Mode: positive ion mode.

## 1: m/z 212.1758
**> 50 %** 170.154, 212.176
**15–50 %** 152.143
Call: Likely formula C11H21N3O ([M+H]+, ion C11H22N3O+). Confidence 0.82. It comes off at 5.6 min.
Annotated peaks: 152.143: C10H18N+ (CH4N2O lost); 170.154: C10H20NO+ (CH2N2 lost); 212.176: C11H22N3O+ precursor

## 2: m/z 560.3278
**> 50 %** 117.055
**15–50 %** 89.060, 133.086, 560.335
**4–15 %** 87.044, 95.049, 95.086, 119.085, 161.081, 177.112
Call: Tentative composition C24H50NO13+. Confidence 0.57. It comes off at 5.6 min.
Annotated peaks: 87.044: C4H7O2+; 89.060: C4H9O2+; 95.049: C6H7O+; 95.086: C7H11+; 117.055: C5H9O3+; 119.085: C9H11+; 133.086: C6H13O3+; 161.081: C7H13O4+; 177.112: C8H17O4+
Structure candidates for C24H46O13 [M+NH4]+, most likely first: COCC(OC)C(OC)C(COC)OC1OCC(OC)C(OC2OCC(OC)C(OC)C2OC)C1OC 0.13; CCOC(OC)C(OCC)(OCC)C(CC(=O)O)(C(=O)O)C(OCC)(OCC)C(OC)(OCC)OCC 0.05; COCC(OC)C(OC1OCC(OC)C(OC2OCC(OC)C(OC)C2OC)C1OC)C(COC)OC 0.03; none of these 0.79

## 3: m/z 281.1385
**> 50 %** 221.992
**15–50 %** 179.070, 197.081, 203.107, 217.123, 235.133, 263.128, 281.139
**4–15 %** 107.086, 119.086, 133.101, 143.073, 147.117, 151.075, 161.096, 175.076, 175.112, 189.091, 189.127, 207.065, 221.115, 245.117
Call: Likely formula C15H20O5 ([M+H]+, ion C15H21O5+). Confidence 0.86. It comes off at 5.6 min.
Annotated peaks: 107.086: C8H11+; 119.086: C9H11+; 133.101: C10H13+; 147.117: C11H15+; 151.075: C9H11O2+; 161.096: C11H13O+; 175.076: C11H11O2+; 175.112: C12H15O+; 179.070: C10H11O3+; 189.091: C12H13O2+ (C3H8O3 lost); 189.127: C13H17O+ (C2H4O4 lost); 197.081: C10H13O4+ (C5H8O lost); 203.107: C13H15O2+ (C2H6O3 lost); 207.065: C11H11O4+ (C4H10O lost); 217.123: C14H17O2+ (CH2O2 + H2O lost); 235.133: C14H19O3+ (CH2O2 lost); 245.117: C15H17O3+ (2 H2O lost); 263.128: C15H19O4+ (H2O lost); 281.139: C15H21O5+ precursor

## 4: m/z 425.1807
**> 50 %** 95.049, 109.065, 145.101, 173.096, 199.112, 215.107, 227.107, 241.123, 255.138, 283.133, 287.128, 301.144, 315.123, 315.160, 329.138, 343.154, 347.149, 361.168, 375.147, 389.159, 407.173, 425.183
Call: Tentative composition C21H29O9+. Confidence 0.89. It comes off at 5.7 min.
Annotated peaks: 95.049: C6H7O+; 109.065: C7H9O+; 145.101: C11H13+; 173.096: C12H13O+; 199.112: C14H15O+; 215.107: C14H15O2+; 227.107: C15H15O2+; 241.123: C16H17O2+; 255.138: C17H19O2+; 283.133: C18H19O3+; 287.128: C17H19O4+; 301.144: C18H21O4+; 315.123: C18H19O5+; 315.160: C19H23O4+; 329.138: C19H21O5+ (C2H8O4 lost); 343.154: C20H23O5+ (CH6O4 lost); 347.149: C19H23O6+ (C2H6O3 lost); 389.159: C21H25O7+ (2 H2O lost); 425.183: C21H29O9+ precursor

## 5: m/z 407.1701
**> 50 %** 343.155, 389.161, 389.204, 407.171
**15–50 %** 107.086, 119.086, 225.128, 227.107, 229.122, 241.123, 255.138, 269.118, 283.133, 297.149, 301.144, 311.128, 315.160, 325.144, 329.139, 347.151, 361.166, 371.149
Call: Likely formula C21H26O8 ([M+H]+, ion C21H27O8+). Confidence 0.81. It comes off at 5.7 min.
Annotated peaks: 107.086: C8H11+; 119.086: C9H11+; 225.128: C16H17O+; 227.107: C15H15O2+; 229.122: C15H17O2+; 241.123: C16H17O2+; 255.138: C17H19O2+; 269.118: C17H17O3+; 283.133: C18H19O3+; 297.149: C19H21O3+; 301.144: C18H21O4+; 311.128: C19H19O4+ (C2H8O4 lost); 315.160: C19H23O4+ (C2H4O4 lost); 325.144: C20H21O4+ (CH6O4 lost); 329.139: C19H21O5+ (C2H6O3 lost); 343.155: C20H23O5+ (CH2O2 + H2O lost); 361.166: C20H25O6+ (CH2O2 lost); 371.149: C21H23O6+ (2 H2O lost); 389.161: C21H25O7+ (H2O lost); 407.171: C21H27O8+ precursor

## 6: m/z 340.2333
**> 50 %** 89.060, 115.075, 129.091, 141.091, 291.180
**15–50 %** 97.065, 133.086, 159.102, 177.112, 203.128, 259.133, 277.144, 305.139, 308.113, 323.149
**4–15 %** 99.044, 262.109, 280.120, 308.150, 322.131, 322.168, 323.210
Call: Fragments with one fitting formula: 133.086 C6H13O3+, 129.091 C7H13O2+, 115.075 C6H11O2+, 99.044 C5H7O2+, 97.065 C6H9O+, 89.060 C4H9O2+. Often a marker: 133.086 (polyethylene glycol unit), 89.060 (polyethylene glycol unit); isomers are possible. Ranked ion formulas (unconfirmed): C15H34NO7+ (62% of fragment height). It comes off at 5.8 min.

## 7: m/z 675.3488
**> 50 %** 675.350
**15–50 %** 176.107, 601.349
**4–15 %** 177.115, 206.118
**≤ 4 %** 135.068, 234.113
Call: Mass differences fit C2H2O3 to 601.349. Ranked ion formulas (unconfirmed): C35H51N2O11+ (97% of fragment height). It comes off at 5.8 min.

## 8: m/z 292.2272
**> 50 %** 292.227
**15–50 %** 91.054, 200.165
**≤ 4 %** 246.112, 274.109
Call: The ion is C18H30NO2+. This scan alone may not settle the call. Confidence 0.97. It comes off at 5.8 min.
Annotated peaks: 91.054: C7H7+; 200.165: C11H22NO2+ (C7H8 lost); 292.227: C18H30NO2+ precursor
Structure candidates for C18H30NO2 [M]+, most likely first: C[N+](C)(CCCCCCCCC(=O)O)Cc1ccccc1 (in silico) 0.07; COC(=O)CCCCCCC[N+](C)(C)Cc1ccccc1 (in silico) 0.03; none of these 0.90

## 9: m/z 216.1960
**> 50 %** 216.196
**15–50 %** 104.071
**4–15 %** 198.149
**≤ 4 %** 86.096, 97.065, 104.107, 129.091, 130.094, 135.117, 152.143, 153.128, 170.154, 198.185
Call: Tentative composition C12H26NO2+. Likely class: Carboxylic acids and derivatives. Confidence 0.61. It comes off at 5.9 min.
Annotated peaks: 86.096: C5H12N+; 97.065: C6H9O+; 104.071: C4H10NO2+; 104.107: C5H14NO+; 129.091: C7H13O2+ (C5H13N lost); 135.117: C10H15+ (C2H11NO2 lost); 152.143: C10H18N+ (C2H8O2 lost); 153.128: C10H17O+ (C2H9NO lost); 170.154: C10H20NO+ (C2H6O lost); 198.185: C12H24NO+ (H2O lost); 216.196: C12H26NO2+ precursor

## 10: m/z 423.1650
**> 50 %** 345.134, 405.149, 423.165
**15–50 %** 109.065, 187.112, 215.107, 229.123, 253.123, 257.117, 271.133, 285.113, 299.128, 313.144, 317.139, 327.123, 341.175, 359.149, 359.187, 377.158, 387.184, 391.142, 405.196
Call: Likely formula C21H26O9 ([M+H]+, ion C21H27O9+). Confidence 0.84. It comes off at 5.9 min.
Annotated peaks: 109.065: C7H9O+; 187.112: C13H15O+; 215.107: C14H15O2+; 229.123: C15H17O2+; 253.123: C17H17O2+; 257.117: C16H17O3+; 271.133: C17H19O3+; 285.113: C17H17O4+; 299.128: C18H19O4+; 313.144: C19H21O4+; 317.139: C18H21O5+; 327.123: C19H19O5+ (C2H8O4 lost); 345.134: C19H21O6+ (C2H6O3 lost); 359.149: C20H23O6+ (CH2O2 + H2O lost); 423.165: C21H27O9+ precursor

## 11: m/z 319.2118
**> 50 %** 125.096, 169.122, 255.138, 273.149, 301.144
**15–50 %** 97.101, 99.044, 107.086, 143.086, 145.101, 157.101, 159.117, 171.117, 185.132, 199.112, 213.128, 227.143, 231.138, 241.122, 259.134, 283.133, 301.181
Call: Likely formula C16H30O6 ([M+H]+, ion C16H31O6+). Confidence 0.89. It comes off at 5.9 min.
Annotated peaks: 97.101: C7H13+; 99.044: C5H7O2+; 107.086: C8H11+; 125.096: C8H13O+; 143.086: C11H11+; 145.101: C11H13+; 157.101: C12H13+; 159.117: C12H15+; 169.122: C10H17O2+; 171.117: C13H15+; 185.132: C14H17+; 231.138: C15H19O2+ (CH12O4 lost)

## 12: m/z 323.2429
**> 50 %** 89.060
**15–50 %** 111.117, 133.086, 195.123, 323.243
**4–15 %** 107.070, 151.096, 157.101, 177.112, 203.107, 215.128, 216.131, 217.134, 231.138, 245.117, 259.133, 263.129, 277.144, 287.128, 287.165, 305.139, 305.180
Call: Tentative composition C16H35O6+. Confidence 0.56. It comes off at 6.0 min.
Annotated peaks: 89.060: C4H9O2+; 107.070: C4H11O3+; 111.117: C8H15+; 133.086: C6H13O3+; 151.096: C6H15O4+; 157.101: C12H13+; 177.112: C8H17O4+; 195.123: C8H19O5+; 323.243: C16H35O6+ precursor

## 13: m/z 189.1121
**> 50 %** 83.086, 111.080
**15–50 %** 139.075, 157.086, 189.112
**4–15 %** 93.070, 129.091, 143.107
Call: Tentatively Suberic acid monomethyl ester, COC(=O)CCCCCCC(=O)O or a related isomer (C9H16O4, [M+H]+). Confidence 0.51. It comes off at 6.1 min.
Annotated peaks: 83.086: C6H11+; 93.070: C7H9+ (C2H8O4 lost); 111.080: C7H11O+ (C2H6O3 lost); 129.091: C7H13O2+ (C2H4O2 lost); 139.075: C8H11O2+ (CH6O2 lost); 143.107: C8H15O2+ (CH2O2 lost); 157.086: C8H13O3+ (CH4O lost); 189.112: C9H17O4+ precursor
Structure candidates for C9H16O4 [M+H]+, most likely first: Suberic acid monomethyl ester, COC(=O)CCCCCCC(=O)O 0.35; Azelaic acid, O=C(O)CCCCCCCC(=O)O 0.10; none of these 0.55

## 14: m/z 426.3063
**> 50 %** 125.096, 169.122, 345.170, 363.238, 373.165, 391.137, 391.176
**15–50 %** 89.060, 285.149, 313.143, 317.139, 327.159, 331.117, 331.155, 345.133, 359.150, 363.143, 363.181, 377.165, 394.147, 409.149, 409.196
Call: Tentative composition C20H44NO8+. This scan alone may not settle the call. Some main peaks are unassigned, so the spectrum may be mixed. It comes off at 6.1 min.

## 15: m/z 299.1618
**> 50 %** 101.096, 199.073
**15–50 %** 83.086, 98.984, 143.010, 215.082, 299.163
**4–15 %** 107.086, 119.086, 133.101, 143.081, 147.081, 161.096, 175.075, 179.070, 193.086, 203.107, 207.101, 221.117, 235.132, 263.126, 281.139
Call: [M+H]+ of C12H27O6P; probably Bis(2-butoxyethyl) hydrogen phosphate, CCCCOCCOP(=O)(O)OCCOCCCC or a near isomer. Confidence 0.81. It comes off at 6.1 min.
Annotated peaks: 83.086: C6H11+; 98.984: H4O4P+; 101.096: C6H13O+; 107.086: C8H11+; 119.086: C9H11+; 133.101: C10H13+; 143.010: C2H8O5P+; 147.081: C10H11O+; 161.096: C11H13O+; 199.073: C6H16O5P+; 299.163: C12H28O6P+ precursor
Structure candidates for C12H27O6P [M+H]+, most likely first: Bis(2-butoxyethyl) hydrogen phosphate, CCCCOCCOP(=O)(O)OCCOCCCC 0.28; none of these 0.72

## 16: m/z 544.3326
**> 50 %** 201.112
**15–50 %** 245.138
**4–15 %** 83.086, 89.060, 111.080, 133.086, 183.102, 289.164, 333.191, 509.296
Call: [M+NH4]+ of C24H46O12; best candidate, uncertain: O=C(CCCCCCC(=O)OCCOCCOCCOCCO)OCCOCCOCCOCCO. Confidence 0.62. It comes off at 6.1 min.
Annotated peaks: 83.086: C6H11+; 89.060: C4H9O2+; 111.080: C7H11O+; 133.086: C6H13O3+; 183.102: C10H15O3+; 201.112: C10H17O4+; 245.138: C12H21O5+; 289.164: C14H25O6+; 509.296: C24H45O11+ (H2O + NH3 lost)
Structure candidates for C24H46O12 [M+NH4]+, most likely first: O=C(CCCCCCC(=O)OCCOCCOCCOCCO)OCCOCCOCCOCCO 0.62; none of these 0.38

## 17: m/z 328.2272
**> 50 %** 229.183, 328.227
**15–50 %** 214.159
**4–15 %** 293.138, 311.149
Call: Tentative composition C21H30NO2+. Confidence 0.80. It comes off at 6.1 min.
Annotated peaks: 214.159: C15H20N+; 229.183: C16H23N+•; 328.227: C21H30NO2+ precursor

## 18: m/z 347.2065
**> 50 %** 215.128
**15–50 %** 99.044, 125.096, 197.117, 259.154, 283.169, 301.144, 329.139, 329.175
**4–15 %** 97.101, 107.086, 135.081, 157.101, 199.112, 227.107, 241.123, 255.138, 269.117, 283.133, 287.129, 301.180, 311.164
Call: Tentatively 1,4,7,10,13-pentaoxacyclodocosane-14,22-dione, O=C1CCCCCCCC(=O)OCCOCCOCCOCCO1 or a related isomer (C17H30O7, [M+H]+). Confidence 0.51. It comes off at 6.2 min.
Annotated peaks: 97.101: C7H13+; 99.044: C5H7O2+; 107.086: C8H11+; 125.096: C8H13O+; 135.081: C9H11O+; 157.101: C12H13+; 197.117: C11H17O3+; 199.112: C14H15O+; 215.128: C11H19O4+; 259.154: C13H23O5+ (C4H8O2 lost)
Structure candidates, most likely first: 1,4,7,10,13-pentaoxacyclodocosane-14,22-dione, O=C1CCCCCCCC(=O)OCCOCCOCCOCCO1 as [M+H]+ 0.21; bis[2-(2-hydroxyethoxy)ethyl] nonanedioate, O=C(CCCCCCCC(=O)OCCOCCO)OCCOCCO as [M+H-H2O]+ 0.06; none of these 0.73

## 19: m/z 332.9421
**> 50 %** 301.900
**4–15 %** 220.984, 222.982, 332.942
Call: Mass differences fit CH5N to 301.900. Ranked ion formulas (unconfirmed): C14H7BrClN2O+ (73% of fragment height). It comes off at 6.3 min.

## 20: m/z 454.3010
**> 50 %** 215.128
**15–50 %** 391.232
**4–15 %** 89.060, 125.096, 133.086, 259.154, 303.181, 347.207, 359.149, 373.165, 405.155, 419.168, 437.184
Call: Likely formula C21H40O9 ([M+NH4]+, ion C21H44NO9+). This scan alone may not settle the call. Confidence 0.79. It comes off at 6.4 min.
Annotated peaks: 89.060: C4H9O2+; 125.096: C8H13O+; 133.086: C6H13O3+; 215.128: C11H19O4+; 391.232: C19H35O8+ (C2H9NO lost)

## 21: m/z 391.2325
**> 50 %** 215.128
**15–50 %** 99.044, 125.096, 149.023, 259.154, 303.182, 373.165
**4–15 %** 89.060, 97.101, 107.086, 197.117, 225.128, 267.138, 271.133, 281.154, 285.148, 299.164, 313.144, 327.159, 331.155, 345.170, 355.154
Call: Likely formula C19H34O8 ([M+H]+, ion C19H35O8+). Confidence 0.71. It comes off at 6.4 min.
Annotated peaks: 89.060: C4H9O2+; 97.101: C7H13+; 99.044: C5H7O2+; 107.086: C8H11+; 125.096: C8H13O+; 149.023: C8H5O3+; 197.117: C11H17O3+; 215.128: C11H19O4+; 259.154: C13H23O5+

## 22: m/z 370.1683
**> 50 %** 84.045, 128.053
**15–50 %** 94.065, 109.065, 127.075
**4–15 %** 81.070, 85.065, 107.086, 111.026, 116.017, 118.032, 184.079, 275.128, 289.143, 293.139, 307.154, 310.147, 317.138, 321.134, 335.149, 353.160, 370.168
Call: Likely formula C18H27NO5S ([M+H]+, ion C18H28NO5S+). Confidence 0.80. It comes off at 6.4 min.
Annotated peaks: 81.070: C6H9+; 84.045: C4H6NO+; 85.065: C5H9O+; 94.065: C6H8N+; 107.086: C8H11+; 109.065: C7H9O+; 111.026: C6H7S+; 116.017: C4H6NOS+; 118.032: C4H8NOS+; 127.075: C7H11O2+; 128.053: C6H10NS+; 184.079: C9H14NOS+; 275.128: C16H19O4+ (C2H9NOS lost); 289.143: C17H21O4+ (CH7NOS lost); 293.139: C16H21O5+ (C2H7NS lost); 307.154: C17H23O5+ (CH5NS lost); 310.147: C16H24NO3S+ (C2H4O2 lost); 370.168: C18H28NO5S+ precursor

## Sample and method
Source given for the study: environmental samples
Mass spectrometer: Q Exactive
This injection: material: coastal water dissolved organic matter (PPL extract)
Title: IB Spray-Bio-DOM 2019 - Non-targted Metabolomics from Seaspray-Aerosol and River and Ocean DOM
